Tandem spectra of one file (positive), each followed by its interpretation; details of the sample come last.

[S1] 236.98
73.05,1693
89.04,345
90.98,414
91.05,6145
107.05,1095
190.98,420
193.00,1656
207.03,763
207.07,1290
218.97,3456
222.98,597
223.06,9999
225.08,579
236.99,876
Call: Likely siloxane background ion.

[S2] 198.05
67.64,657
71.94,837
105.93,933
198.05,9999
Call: Ion formula C10H9NNaO2+; adduct and structure open. Another ion of the same compound would help confirm this.

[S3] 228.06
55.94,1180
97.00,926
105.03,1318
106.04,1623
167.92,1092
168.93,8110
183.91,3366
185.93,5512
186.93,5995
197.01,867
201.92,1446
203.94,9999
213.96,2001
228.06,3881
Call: Likely inorganic or metal-containing ion.

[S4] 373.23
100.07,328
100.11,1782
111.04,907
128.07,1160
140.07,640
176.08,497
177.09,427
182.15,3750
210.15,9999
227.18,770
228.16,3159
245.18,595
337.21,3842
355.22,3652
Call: [M+H]+ of C18H32N2O6, probably O=C(O)CCCCC(=O)NCCCCCCNC(=O)CCCCC(=O)O.
Possible structures for C18H32N2O6 [M+H]+ (probability): O=C(O)CCCCC(=O)NCCCCCCNC(=O)CCCCC(=O)O: 0.75; not listed: 0.25

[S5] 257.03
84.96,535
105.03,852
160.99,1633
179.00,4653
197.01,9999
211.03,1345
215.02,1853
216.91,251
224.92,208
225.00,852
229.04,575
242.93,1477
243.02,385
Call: Likely metal adduct ion.

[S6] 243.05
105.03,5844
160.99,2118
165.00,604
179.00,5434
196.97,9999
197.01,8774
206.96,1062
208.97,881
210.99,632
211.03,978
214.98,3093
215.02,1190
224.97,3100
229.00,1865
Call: Likely calcium adduct ion: CaC10H14NO2Na+.

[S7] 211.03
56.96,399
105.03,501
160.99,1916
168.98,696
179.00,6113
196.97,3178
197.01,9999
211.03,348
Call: Likely calcium adduct ion: CaC8H11O4+.

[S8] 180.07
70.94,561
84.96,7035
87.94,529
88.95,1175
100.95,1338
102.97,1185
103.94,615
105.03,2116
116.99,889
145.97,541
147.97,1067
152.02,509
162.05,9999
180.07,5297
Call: Best ion formula, uncertain: C9H10NO3+.
